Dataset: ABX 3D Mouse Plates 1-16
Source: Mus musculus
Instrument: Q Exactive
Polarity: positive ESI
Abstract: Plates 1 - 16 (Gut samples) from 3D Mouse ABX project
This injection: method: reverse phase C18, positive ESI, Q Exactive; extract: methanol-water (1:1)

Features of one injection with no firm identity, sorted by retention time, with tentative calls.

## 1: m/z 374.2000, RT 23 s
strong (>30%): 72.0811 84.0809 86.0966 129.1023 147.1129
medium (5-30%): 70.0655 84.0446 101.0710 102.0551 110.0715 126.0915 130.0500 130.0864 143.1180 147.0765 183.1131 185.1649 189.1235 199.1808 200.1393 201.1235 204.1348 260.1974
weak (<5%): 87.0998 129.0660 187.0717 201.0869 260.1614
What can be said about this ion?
Small ions: 147.1129 C6H15N2O2+, 147.0765 C5H11N2O3+, 143.1180 C7H15N2O+, 130.0864 C6H12NO2+, 130.0500 C5H8NO3+, 126.0915 C7H12NO+, 110.0715 C5H8N3+, 102.0551 C4H8NO2+, 101.0710 C4H9N2O+, 86.0966 C5H12N+, 84.0809 C5H10N+, 84.0446 C4H6NO+, 72.0811 C4H10N+, 70.0655 C4H8N+. Commonly read as 86.0966 (leucine or isoleucine immonium), 84.0809 (lysine or pipecolate immonium), 84.0446 (glutamate or glutamine fragment), though other structures fit.

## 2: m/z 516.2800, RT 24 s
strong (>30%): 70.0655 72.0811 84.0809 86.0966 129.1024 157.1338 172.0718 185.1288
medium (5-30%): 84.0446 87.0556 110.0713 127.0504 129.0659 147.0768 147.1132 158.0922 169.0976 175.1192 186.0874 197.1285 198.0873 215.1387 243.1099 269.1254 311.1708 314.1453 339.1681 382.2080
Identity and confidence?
Ion C21H38N7O8+, likely [M+H]+ of C21H37N7O8; structure open. This scan alone may not settle the call. (p = 0.79).
Fragment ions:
- 70.0655 C4H8N+
- 72.0811 C4H10N+
- 84.0446 C4H6NO+
- 84.0809 C5H10N+
- 86.0966 C5H12N+
- 87.0556 C3H7N2O+
- 110.0713 C5H8N3+
- 127.0504 C5H7N2O2+
- 129.0659 C5H9N2O2+
- 147.0768 C5H11N2O3+
- 147.1132 C6H15N2O2+
- 157.1338 C8H17N2O+
- 158.0922 C6H12N3O2+
- 169.0976 C8H13N2O2+
- 172.0718 C6H10N3O3+
- 175.1192 C6H15N4O2+
- 185.1288 C9H17N2O2+
- 186.0874 C7H12N3O3+
- 197.1285 C10H17N2O2+
- 198.0873 C8H12N3O3+
- 215.1387 C10H19N2O3+
- 243.1099 C9H15N4O4+
- 269.1254 C11H17N4O4+
- 314.1453 C12H20N5O5+
- 382.2080 C17H28N5O5+

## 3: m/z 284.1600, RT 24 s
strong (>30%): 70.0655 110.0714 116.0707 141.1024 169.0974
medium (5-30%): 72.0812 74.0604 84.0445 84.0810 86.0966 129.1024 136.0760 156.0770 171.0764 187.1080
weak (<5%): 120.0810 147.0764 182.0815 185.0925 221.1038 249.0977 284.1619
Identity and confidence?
Tentatively Pro-Ala-Pro, CC(NC(=O)C1CCCN1)C(=O)N1CCCC1C(=O)O or a related isomer (C13H21N3O4, [M+H]+). Likely class: Polypeptides. (p = 0.66).
Ranked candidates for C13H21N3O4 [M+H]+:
- Pro-Ala-Pro, CC(NC(=O)C1CCCN1)C(=O)N1CCCC1C(=O)O, p=66%
- none of these, p=34%
Fragment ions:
- 70.0655 C4H8N+
- 72.0812 C4H10N+
- 74.0604 C3H8NO+
- 84.0445 C4H6NO+
- 84.0810 C5H10N+
- 86.0966 C5H12N+
- 110.0714 C5H8N3+
- 116.0707 C5H10NO2+
- 120.0810 C8H10N+
- 136.0760 C8H10NO+
- 141.1024 C7H13N2O+
- 147.0764 C5H11N2O3+
- 156.0770 C6H10N3O2+
- 169.0974 C8H13N2O2+
- 171.0764 C7H11N2O3+
- 185.0925 C8H13N2O3+ loss of C5H9NO
- 187.1080 C8H15N2O3+ loss of C5H7NO
- 284.1619 precursor

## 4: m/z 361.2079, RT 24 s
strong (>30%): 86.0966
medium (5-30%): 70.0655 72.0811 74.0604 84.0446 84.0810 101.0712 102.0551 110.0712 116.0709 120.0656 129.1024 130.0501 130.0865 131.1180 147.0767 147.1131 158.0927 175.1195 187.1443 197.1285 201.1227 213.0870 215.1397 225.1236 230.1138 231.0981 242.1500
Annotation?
Tentatively Leu-Gln-Thr, CC(C)CC(N)C(=O)NC(CCC(N)=O)C(=O)NC(C(=O)O)C(C)O or a related isomer (C15H28N4O6, [M+H]+). (p = 0.52).
Ranked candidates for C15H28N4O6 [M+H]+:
- Leu-Gln-Thr, CC(C)CC(N)C(=O)NC(CCC(N)=O)C(=O)NC(C(=O)O)C(C)O, p=33%
- Leu-Thr-Gln, CC(C)CC(N)C(=O)NC(C(=O)NC(CCC(N)=O)C(=O)O)C(C)O, p=5%
- Ile-Gln-Thr, CCC(C)C(N)C(=O)NC(CCC(N)=O)C(=O)NC(C(=O)O)C(C)O, p=5%
- none of these, p=57%
Fragment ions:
- 70.0655 C4H8N+
- 72.0811 C4H10N+
- 74.0604 C3H8NO+
- 84.0446 C4H6NO+
- 84.0810 C5H10N+
- 86.0966 C5H12N+
- 101.0712 C4H9N2O+
- 102.0551 C4H8NO2+
- 110.0712 C5H8N3+
- 116.0709 C5H10NO2+
- 120.0656 C4H10NO3+
- 130.0501 C5H8NO3+
- 130.0865 C6H12NO2+
- 131.1180 C6H15N2O+
- 147.0767 C5H11N2O3+
- 147.1131 C6H15N2O2+
- 158.0927 C6H12N3O2+
- 175.1195 C6H15N4O2+
- 187.1443 C9H19N2O2+
- 197.1285 C10H17N2O2+
- 201.1227 C9H17N2O3+
- 213.0870 C9H13N2O4+
- 215.1397 C10H19N2O3+
- 225.1236 C11H17N2O3+
- 230.1138 C9H16N3O4+
- 231.0981 C9H15N2O5+
- 242.1500 C11H20N3O3+

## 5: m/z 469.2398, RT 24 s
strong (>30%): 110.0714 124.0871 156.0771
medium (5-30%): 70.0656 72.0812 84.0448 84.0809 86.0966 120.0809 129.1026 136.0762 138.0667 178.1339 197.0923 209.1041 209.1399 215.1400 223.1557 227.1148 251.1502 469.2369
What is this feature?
Tentative composition C20H33N6O7+. (p = 0.80).
Fragment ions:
- 70.0656 C4H8N+
- 72.0812 C4H10N+
- 84.0448 C4H6NO+
- 84.0809 C5H10N+
- 86.0966 C5H12N+
- 110.0714 C5H8N3+
- 120.0809 C8H10N+
- 124.0871 C6H10N3+
- 136.0762 C8H10NO+
- 138.0667 C6H8N3O+
- 156.0771 C6H10N3O2+
- 178.1339 C10H16N3+
- 197.0923 C9H13N2O3+
- 209.1041 C9H13N4O2+
- 209.1399 C10H17N4O+
- 215.1400 C10H19N2O3+
- 223.1557 C11H19N4O+
- 227.1148 C9H15N4O3+
- 469.2369 precursor

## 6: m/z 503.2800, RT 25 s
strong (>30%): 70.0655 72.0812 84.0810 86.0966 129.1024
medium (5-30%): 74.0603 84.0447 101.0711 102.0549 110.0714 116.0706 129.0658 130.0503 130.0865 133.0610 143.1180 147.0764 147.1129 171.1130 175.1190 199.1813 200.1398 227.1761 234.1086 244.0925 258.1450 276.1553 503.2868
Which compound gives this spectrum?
Small ions: 171.1130 C8H15N2O2+, 147.1129 C6H15N2O2+, 147.0764 C5H11N2O3+, 143.1180 C7H15N2O+, 130.0865 C6H12NO2+, 130.0503 C5H8NO3+, 129.0658 C5H9N2O2+, 116.0706 C5H10NO2+, 110.0714 C5H8N3+, 102.0549 C4H8NO2+, 101.0711 C4H9N2O+, 86.0966 C5H12N+, 84.0810 C5H10N+, 84.0447 C4H6NO+, 74.0603 C3H8NO+, 72.0812 C4H10N+, 70.0655 C4H8N+. Commonly read as 86.0966 (leucine or isoleucine immonium), 84.0810 (lysine or pipecolate immonium), 84.0447 (glutamate or glutamine fragment), though other structures fit.

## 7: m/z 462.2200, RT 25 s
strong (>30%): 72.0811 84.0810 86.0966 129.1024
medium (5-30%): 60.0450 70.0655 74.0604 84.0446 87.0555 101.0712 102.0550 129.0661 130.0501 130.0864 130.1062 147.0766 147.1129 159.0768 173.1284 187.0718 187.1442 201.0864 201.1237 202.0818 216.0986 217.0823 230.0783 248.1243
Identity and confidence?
Ion C18H32N5O9+, likely [M+H]+ of C18H31N5O9; structure open. (p = 0.71).
Fragment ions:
- 60.0450 C2H6NO+
- 70.0655 C4H8N+
- 72.0811 C4H10N+
- 74.0604 C3H8NO+
- 84.0446 C4H6NO+
- 84.0810 C5H10N+
- 86.0966 C5H12N+
- 87.0555 C3H7N2O+
- 101.0712 C4H9N2O+
- 102.0550 C4H8NO2+
- 129.0661 C5H9N2O2+
- 130.0501 C5H8NO3+
- 130.0864 C6H12NO2+
- 147.0766 C5H11N2O3+
- 147.1129 C6H15N2O2+
- 159.0768 C6H11N2O3+
- 173.1284 C8H17N2O2+
- 187.0718 C7H11N2O4+
- 187.1442 C9H19N2O2+
- 201.0864 C8H13N2O4+
- 201.1237 C9H17N2O3+
- 202.0818 C7H12N3O4+
- 216.0986 C8H14N3O4+
- 217.0823 C8H13N2O5+
- 230.0783 C8H12N3O5+
- 248.1243 C9H18N3O5+

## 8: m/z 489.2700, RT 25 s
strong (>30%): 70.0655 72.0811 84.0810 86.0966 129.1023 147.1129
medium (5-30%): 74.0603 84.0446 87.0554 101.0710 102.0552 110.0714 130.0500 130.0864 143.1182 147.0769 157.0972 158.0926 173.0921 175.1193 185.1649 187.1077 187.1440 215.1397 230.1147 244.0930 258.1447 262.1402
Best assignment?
Small ions: 173.0921 C7H13N2O3+, 158.0926 C6H12N3O2+, 157.0972 C7H13N2O2+, 147.1129 C6H15N2O2+, 147.0769 C5H11N2O3+, 143.1182 C7H15N2O+, 130.0864 C6H12NO2+, 130.0500 C5H8NO3+, 110.0714 C5H8N3+, 102.0552 C4H8NO2+, 101.0710 C4H9N2O+, 87.0554 C3H7N2O+, 86.0966 C5H12N+, 84.0810 C5H10N+, 84.0446 C4H6NO+, 74.0603 C3H8NO+, 72.0811 C4H10N+, 70.0655 C4H8N+. Commonly read as 86.0966 (leucine or isoleucine immonium), 84.0810 (lysine or pipecolate immonium), 84.0446 (glutamate or glutamine fragment), though other structures fit.
